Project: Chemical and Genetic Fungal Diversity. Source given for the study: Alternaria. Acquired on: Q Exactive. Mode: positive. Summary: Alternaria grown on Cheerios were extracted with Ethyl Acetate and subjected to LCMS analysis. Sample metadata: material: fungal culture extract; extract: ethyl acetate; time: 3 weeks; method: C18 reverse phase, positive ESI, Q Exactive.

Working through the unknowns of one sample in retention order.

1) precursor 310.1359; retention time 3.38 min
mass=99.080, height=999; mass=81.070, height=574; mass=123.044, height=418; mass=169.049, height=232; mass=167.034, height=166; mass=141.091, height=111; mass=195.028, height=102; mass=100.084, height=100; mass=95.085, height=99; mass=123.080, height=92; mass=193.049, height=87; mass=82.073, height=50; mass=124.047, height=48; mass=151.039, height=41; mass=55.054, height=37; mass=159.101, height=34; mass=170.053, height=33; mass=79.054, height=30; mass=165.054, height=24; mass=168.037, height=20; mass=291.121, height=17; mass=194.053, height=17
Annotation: Tentatively 11-Hydroxycurvularin, CC1CCCC(O)CC(=O)c2c(O)cc(O)cc2CC(=O)O1 (C16H20O6, [M+H]+). What was isolated is the M+1 isotope of that ion.

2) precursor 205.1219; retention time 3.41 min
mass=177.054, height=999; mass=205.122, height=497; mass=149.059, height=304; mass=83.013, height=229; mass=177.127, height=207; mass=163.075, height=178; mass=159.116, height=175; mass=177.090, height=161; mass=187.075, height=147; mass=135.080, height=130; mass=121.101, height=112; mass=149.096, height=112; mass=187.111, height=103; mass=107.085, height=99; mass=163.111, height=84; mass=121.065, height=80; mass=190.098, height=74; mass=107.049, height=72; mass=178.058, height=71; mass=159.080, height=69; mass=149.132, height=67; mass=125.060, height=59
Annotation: Composition C13H17O2+; not identified further.
Peaks: 83.013: C4H3O2+; 107.049: C7H7O+; 107.085: C8H11+; 121.065: C8H9O+; 121.101: C9H13+; 125.060: C7H9O2+; 135.080: C9H11O+; 149.059: C9H9O2+; 149.096: C10H13O+; 149.132: C11H17+; 159.080: C11H11O+; 159.116: C12H15+; 163.075: C10H11O2+; 163.111: C11H15O+; 177.090: C11H13O2+; 177.127: C12H17O+; 187.111: C13H15O+; 205.122: precursor

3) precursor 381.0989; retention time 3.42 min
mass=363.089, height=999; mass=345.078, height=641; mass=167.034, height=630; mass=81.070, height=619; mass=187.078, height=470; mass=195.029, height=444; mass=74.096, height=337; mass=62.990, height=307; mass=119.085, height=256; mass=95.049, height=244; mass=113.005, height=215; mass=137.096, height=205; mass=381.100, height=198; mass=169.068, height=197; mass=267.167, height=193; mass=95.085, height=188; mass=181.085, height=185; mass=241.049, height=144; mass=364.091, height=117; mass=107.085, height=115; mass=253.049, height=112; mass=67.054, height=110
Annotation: Neutral losses: H2O to 363.089, 2 H2O to 345.078. Small ions: 137.096 C9H13O+, 119.085 C9H11+, 107.085 C8H11+, 95.085 C7H11+, 95.049 C6H7O+, 81.070 C6H9+, 74.096 C4H12N+, 67.054 C5H7+. Tentative formulas, best first: C13H22ClN4O5S+ (93% of fragment height).

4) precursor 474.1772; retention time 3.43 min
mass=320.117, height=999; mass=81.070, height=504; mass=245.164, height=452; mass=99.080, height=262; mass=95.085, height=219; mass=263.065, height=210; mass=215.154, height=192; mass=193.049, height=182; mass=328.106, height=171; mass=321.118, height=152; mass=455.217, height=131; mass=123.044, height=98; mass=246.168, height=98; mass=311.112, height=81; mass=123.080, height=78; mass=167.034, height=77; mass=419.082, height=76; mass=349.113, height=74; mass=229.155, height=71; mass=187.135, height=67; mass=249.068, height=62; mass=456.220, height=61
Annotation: Small ions: 123.080 C8H11O+, 123.044 C7H7O2+, 99.080 C6H11O+, 95.085 C7H11+, 81.070 C6H9+.

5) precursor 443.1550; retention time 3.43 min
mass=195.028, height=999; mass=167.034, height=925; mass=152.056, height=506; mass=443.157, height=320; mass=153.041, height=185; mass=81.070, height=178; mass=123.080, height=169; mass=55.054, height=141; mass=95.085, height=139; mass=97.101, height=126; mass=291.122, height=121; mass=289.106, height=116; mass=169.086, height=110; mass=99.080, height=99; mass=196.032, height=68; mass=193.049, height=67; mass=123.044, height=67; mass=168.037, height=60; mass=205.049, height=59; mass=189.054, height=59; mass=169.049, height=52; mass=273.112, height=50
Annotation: Small ions: 169.049 C8H9O4+, 123.080 C8H11O+, 123.044 C7H7O2+, 99.080 C6H11O+, 97.101 C7H13+, 95.085 C7H11+, 81.070 C6H9+, 55.054 C4H7+.

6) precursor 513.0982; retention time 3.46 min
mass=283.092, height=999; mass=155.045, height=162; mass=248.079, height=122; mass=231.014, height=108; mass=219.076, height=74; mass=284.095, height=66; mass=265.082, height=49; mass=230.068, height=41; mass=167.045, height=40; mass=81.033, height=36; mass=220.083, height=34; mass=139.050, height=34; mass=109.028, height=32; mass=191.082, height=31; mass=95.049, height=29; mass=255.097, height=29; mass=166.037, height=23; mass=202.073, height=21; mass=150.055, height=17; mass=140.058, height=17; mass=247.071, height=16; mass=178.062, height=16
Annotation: Ion C21H25N2O9S2+, likely [M+H]+ of C21H24N2O9S2; structure open.
Candidates for C21H24N2O9S2 [M+H]+, with the chance of each: Pretrichodermamide F, COc1ccc(C2SSC34CC5(O)C(O)C=CC(O)C5ON3C(=O)C2N(C)C4=O)c(O)c1OC, p=21%; none of these, p=79%
Peaks: 155.045: C6H7N2O3+; 167.045: C7H7N2O3+; 219.076: C11H11N2O3+; 248.079: C12H12N2O4+•

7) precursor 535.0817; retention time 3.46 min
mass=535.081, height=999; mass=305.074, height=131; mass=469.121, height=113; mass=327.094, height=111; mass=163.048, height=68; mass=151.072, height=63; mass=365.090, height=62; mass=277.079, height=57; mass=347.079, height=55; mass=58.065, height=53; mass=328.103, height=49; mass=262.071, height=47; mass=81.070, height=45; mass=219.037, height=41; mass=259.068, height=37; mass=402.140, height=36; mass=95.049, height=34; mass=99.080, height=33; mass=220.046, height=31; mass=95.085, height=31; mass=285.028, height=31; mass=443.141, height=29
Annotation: Ion C21H24N2NaO9S2+, likely [M+Na]+ of C21H24N2O9S2; structure open. A better scan would help confirm this.
Peaks: 58.065: C3H8N+; 81.070: C6H9+; 95.049: C6H7O+; 95.085: C7H11+; 99.080: C6H11O+; 151.072: C7H12NaO2+; 163.048: C6H8N2NaO2+; 219.037: C8H8N2NaO4+; 259.068: C11H12N2NaO4+; 285.028: C8H13O9S+; 347.079: C14H19O8S+; 365.090: C14H21O9S+; 402.140: C18H23N2NaO7+•; 443.141: C20H24N2NaO8+; 469.121: C21H22N2NaO9+; 535.081: precursor

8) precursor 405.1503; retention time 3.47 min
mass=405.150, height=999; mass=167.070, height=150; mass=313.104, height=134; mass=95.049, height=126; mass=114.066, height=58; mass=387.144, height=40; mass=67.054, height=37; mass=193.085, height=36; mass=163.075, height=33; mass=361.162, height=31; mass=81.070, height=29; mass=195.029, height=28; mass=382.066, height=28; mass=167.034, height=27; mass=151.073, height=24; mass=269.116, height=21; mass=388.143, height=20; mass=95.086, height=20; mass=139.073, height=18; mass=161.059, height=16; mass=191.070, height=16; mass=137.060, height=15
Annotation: Small ions: 137.060 C8H9O2+, 114.066 C4H8N3O+, 95.086 C7H11+, 95.049 C6H7O+, 81.070 C6H9+, 67.054 C5H7+.
